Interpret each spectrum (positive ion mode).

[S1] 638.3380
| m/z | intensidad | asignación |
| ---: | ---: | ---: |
| 223.051 | 3 |  |
| 271.205 | 3 |  |
| 279.115 | 3 |  |
| 335.176 | 5 |  |
| 453.121 | 6 | C21H27O7P2+ |
| 509.185 | 23 | C25H35O7P2+ |
| 565.248 | 19 | C29H43O7P2+ loss of C4H11N |
| 621.309 | 100 | C33H51O7P2+ loss of NH3 |
| 638.336 | 21 | C33H54NO7P2+ (precursor) |
Result: Best ion formula, uncertain: C33H54NO7P2+. It comes off at 4.6 min.
Ranked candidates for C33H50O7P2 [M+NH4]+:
CC(C)(C)c1ccc(OP2OCC3(CO2)COP(=O)(Oc2ccc(C(C)(C)C)cc2C(C)(C)C)OC3)c(C(C)(C)C)c1 0.39
something else 0.61

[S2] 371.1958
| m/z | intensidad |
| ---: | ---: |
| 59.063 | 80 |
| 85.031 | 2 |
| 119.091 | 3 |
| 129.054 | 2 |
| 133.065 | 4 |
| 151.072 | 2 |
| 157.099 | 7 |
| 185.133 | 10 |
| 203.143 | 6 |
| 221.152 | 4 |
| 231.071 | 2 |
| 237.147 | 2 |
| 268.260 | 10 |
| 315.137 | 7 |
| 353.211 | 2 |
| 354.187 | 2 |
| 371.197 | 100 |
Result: The ion is C21H27N2O4+. Another ion of the same compound would help confirm this. It comes off at 1.1 min.

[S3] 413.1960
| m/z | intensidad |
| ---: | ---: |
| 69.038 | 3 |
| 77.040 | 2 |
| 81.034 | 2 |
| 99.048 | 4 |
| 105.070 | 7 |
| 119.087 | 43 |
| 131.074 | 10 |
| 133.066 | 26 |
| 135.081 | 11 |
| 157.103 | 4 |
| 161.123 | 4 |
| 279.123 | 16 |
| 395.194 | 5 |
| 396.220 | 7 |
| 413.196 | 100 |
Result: Best ion formula, uncertain: C22H30NaO6+. A better scan would help confirm this. It comes off at 0.6 min.

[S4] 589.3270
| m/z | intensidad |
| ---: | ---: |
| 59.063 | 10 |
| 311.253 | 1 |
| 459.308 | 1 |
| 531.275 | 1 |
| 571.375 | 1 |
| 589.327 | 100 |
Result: Best ion formula, uncertain: C35H45N2O6+. Another ion of the same compound would help confirm this. It comes off at 2.5 min.

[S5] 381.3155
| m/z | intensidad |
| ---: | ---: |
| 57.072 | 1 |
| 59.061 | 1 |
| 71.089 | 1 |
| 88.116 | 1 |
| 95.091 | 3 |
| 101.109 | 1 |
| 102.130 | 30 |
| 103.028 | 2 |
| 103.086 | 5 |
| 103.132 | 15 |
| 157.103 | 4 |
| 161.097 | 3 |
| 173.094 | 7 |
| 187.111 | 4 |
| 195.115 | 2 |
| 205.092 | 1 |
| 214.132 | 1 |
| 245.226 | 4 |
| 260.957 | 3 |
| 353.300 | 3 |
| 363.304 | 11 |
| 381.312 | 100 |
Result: Precursor loses H2O to 363.304. Small ions: 103.086 C4H11N2O+. No formula scored well. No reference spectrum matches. It comes off at 5.3 min.

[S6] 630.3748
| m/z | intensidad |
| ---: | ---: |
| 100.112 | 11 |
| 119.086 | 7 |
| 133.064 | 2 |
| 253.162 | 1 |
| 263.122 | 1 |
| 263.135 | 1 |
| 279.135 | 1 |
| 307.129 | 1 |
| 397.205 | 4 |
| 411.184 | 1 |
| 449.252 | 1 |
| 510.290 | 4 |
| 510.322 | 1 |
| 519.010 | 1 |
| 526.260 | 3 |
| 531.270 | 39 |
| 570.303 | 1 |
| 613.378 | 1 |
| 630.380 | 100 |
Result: Small ions: 119.086 C9H11+, 100.112 C6H14N+. No formula scored well. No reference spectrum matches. It comes off at 2.8 min.

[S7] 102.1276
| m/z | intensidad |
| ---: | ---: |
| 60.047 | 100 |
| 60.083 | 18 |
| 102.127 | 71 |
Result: Best ion formula, uncertain: C6H16N+. Some main peaks are unassigned, so the spectrum may be mixed. It comes off at 1.2 min.

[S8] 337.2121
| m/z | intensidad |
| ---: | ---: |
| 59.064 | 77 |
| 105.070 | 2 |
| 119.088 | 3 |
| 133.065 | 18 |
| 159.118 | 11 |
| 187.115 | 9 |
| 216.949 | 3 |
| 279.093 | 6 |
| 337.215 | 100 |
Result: Best ion formula, uncertain: C18H34KO3+. Another ion of the same compound would help confirm this. It comes off at 1.1 min.

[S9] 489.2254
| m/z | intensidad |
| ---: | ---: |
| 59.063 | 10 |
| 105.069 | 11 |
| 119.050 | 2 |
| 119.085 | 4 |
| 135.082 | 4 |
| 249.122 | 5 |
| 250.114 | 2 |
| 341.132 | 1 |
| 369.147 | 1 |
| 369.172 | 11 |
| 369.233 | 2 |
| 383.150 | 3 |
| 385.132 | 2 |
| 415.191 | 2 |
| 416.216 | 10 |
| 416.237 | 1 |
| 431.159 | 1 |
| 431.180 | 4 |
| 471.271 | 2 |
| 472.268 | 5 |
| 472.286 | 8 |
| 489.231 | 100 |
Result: Small ions: 119.085 C9H11+, 105.069 C8H9+. No formula scored well. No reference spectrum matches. It comes off at 1.5 min.

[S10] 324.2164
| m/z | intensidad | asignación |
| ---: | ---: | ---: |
| 121.026 | 2 |  |
| 149.023 | 59 | C8H5O3+ |
| 181.091 | 1 |  |
| 205.086 | 24 |  |
| 279.090 | 8 |  |
| 279.158 | 55 | C16H23O4+ loss of C2H7N |
| 289.236 | 1 |  |
| 307.187 | 3 |  |
| 307.240 | 2 |  |
| 324.215 | 100 | C18H30NO4+ (precursor) |
Result: The ion is C18H30NO4+. A better scan would help confirm this. It comes off at 1.4 min.

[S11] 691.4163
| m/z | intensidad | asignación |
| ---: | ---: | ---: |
| 301.140 | 34 | C16H22NaO4+ |
| 413.265 | 100 | C24H38NaO4+ |
| 691.415 | 40 | C40H60NaO8+ (precursor) |
Result: Best ion formula, uncertain: C40H60NaO8+. It comes off at 3.8 min.

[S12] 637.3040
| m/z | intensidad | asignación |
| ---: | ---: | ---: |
| 337.024 | 7 |  |
| 393.087 | 8 | C15H23O8P2+ |
| 469.119 | 5 | C21H27O8P2+ |
| 525.180 | 24 | C25H35O8P2+ |
| 581.242 | 69 | C29H43O8P2+ loss of C4H8 |
| 635.278 | 1 |  |
| 637.304 | 100 | C33H51O8P2+ (precursor) |
Result: Best ion formula, uncertain: C33H51O8P2+. Another ion of the same compound would help confirm this. It comes off at 2.7 min.

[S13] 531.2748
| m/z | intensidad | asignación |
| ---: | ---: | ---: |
| 119.086 | 40 | C9H11+ |
| 133.065 | 9 | C9H9O+ |
| 235.149 | 3 | C18H19+ |
| 237.162 | 1 |  |
| 243.100 | 2 |  |
| 261.113 | 1 |  |
| 263.127 | 5 | C15H19O4+ |
| 279.122 | 1 |  |
| 307.120 | 4 |  |
| 397.202 | 8 | C24H29O5+ |
| 411.180 | 8 | C24H27O6+ |
| 531.273 | 100 | C33H39O6+ (precursor) |
Result: Best ion formula, uncertain: C33H39O6+. Another ion of the same compound would help confirm this. It comes off at 2.0 min.

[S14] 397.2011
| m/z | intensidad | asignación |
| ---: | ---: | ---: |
| 60.084 | 2 |  |
| 85.030 | 12 |  |
| 86.033 | 2 |  |
| 91.055 | 2 |  |
| 107.085 | 2 |  |
| 117.071 | 2 |  |
| 119.086 | 72 | C9H11+ |
| 129.055 | 2 |  |
| 133.064 | 7 | C9H9O+ |
| 135.081 | 9 | C9H11O+ |
| 157.102 | 2 |  |
| 159.114 | 2 |  |
| 199.108 | 3 |  |
| 207.103 | 4 | C12H15O3+ |
| 217.125 | 2 |  |
| 247.135 | 2 |  |
| 263.127 | 21 | C15H19O4+ |
| 337.207 | 3 |  |
| 338.235 | 2 |  |
| 397.199 | 100 | C24H29O5+ (precursor) |
Result: The ion is C24H29O5+. It comes off at 0.9 min.
Ranked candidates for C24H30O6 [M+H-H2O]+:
Dimethyldibenzylidene sorbitol, Cc1ccc(C2OC3COC(c4ccc(C)c(C)c4)OC3C(C(O)CO)O2)cc1C 0.21
Cc1ccc(C)c(C2OC3COC(c4cc(C)ccc4C)OC3C(C(O)CO)O2)c1 0.04
something else 0.75

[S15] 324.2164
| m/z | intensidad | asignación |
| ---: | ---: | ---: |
| 86.099 | 2 |  |
| 121.028 | 2 |  |
| 149.023 | 57 | C8H5O3+ |
| 205.085 | 20 |  |
| 241.164 | 1 |  |
| 242.249 | 2 |  |
| 279.103 | 5 |  |
| 279.115 | 4 |  |
| 279.159 | 52 | C16H23O4+ loss of C2H7N |
| 305.906 | 1 |  |
| 306.215 | 1 |  |
| 306.256 | 2 |  |
| 307.220 | 2 |  |
| 324.215 | 100 | C18H30NO4+ (precursor) |
Result: The ion is C18H30NO4+. A better scan would help confirm this. It comes off at 5.1 min.

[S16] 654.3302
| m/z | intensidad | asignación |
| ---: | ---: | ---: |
| 337.024 | 3 |  |
| 393.087 | 4 | C15H23O8P2+ |
| 469.117 | 3 |  |
| 525.179 | 11 | C25H35O8P2+ |
| 581.241 | 28 | C29H43O8P2+ loss of C4H11N |
| 637.304 | 100 | C33H51O8P2+ loss of NH3 |
| 654.330 | 12 | C33H54NO8P2+ (precursor) |
Result: Tentatively CC(C)(C)c1ccc(OP2(=O)OCC3(CO2)COP(=O)(Oc2ccc(C(C)(C)C)cc2C(C)(C)C)OC3)c(C(C)(C)C)c1 (C33H50O8P2, [M+NH4]+). It comes off at 2.7 min.
Ranked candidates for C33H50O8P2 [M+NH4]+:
CC(C)(C)c1ccc(OP2(=O)OCC3(CO2)COP(=O)(Oc2ccc(C(C)(C)C)cc2C(C)(C)C)OC3)c(C(C)(C)C)c1 0.63
something else 0.37

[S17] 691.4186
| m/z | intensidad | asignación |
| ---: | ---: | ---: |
| 301.141 | 33 | C16H22NaO4+ |
| 413.265 | 100 | C24H38NaO4+ |
| 691.413 | 44 | C40H60NaO8+ (precursor) |
Result: The ion is C40H60NaO8+. A better scan would help confirm this. It comes off at 3.4 min.

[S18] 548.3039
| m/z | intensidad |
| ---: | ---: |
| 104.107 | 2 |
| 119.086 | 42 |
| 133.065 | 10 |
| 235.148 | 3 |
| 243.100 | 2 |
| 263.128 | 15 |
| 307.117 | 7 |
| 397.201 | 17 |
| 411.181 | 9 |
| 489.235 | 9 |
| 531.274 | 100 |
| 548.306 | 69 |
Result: Small ions: 119.086 C9H11+. Formula candidates: C30H46NO6S+ (score 0.20, explains 92%). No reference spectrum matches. It comes off at 2.1 min.

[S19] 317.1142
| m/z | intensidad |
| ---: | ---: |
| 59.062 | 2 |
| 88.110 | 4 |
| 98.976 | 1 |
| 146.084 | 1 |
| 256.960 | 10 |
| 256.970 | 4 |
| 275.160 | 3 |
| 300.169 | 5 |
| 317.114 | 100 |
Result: The ion is C16H22KO4+. Another ion of the same compound would help confirm this. It comes off at 5.2 min.

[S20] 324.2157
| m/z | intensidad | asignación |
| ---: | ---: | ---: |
| 119.087 | 1 |  |
| 120.091 | 1 |  |
| 149.022 | 46 | C8H5O3+ |
| 195.099 | 2 |  |
| 205.088 | 21 |  |
| 278.257 | 2 |  |
| 279.087 | 5 |  |
| 279.107 | 3 |  |
| 279.158 | 49 | C16H23O4+ loss of C2H7N |
| 279.187 | 1 |  |
| 282.977 | 4 |  |
| 289.162 | 2 |  |
| 289.195 | 2 |  |
| 289.212 | 1 |  |
| 307.168 | 2 |  |
| 307.225 | 1 |  |
| 307.264 | 2 |  |
| 324.216 | 100 | C18H30NO4+ (precursor) |
Result: Best ion formula, uncertain: C18H30NO4+. A better scan would help confirm this. It comes off at 1.1 min.

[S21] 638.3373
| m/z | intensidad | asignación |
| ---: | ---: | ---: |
| 335.175 | 3 |  |
| 453.121 | 3 |  |
| 509.184 | 14 | C25H35O7P2+ |
| 565.246 | 21 | C29H43O7P2+ loss of C4H11N |
| 621.308 | 100 | C33H51O7P2+ loss of NH3 |
| 638.335 | 16 | C33H54NO7P2+ (precursor) |
Result: Best ion formula, uncertain: C33H54NO7P2+. It comes off at 4.9 min.
Ranked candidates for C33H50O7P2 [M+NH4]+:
CC(C)(C)c1ccc(OP2OCC3(CO2)COP(=O)(Oc2ccc(C(C)(C)C)cc2C(C)(C)C)OC3)c(C(C)(C)C)c1 0.39
something else 0.61

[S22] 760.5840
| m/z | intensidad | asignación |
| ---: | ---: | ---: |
| 184.073 | 16 | C5H15NO4P+ |
| 575.504 | 59 | C37H67O4+ |
| 619.468 | 2 | C34H68O7P+ |
| 700.494 | 3 |  |
| 702.556 | 16 |  |
| 760.581 | 100 | C42H83NO8P+ (precursor) |
Result: Best ion formula, uncertain: C42H83NO8P+. It comes off at 5.4 min.

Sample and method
Species: Mus musculus
Run details: time: 16 weeks of age; strain: C57BL/6; material: sciatic nerve; treatment: high-fat diet plus streptozotocin
Title: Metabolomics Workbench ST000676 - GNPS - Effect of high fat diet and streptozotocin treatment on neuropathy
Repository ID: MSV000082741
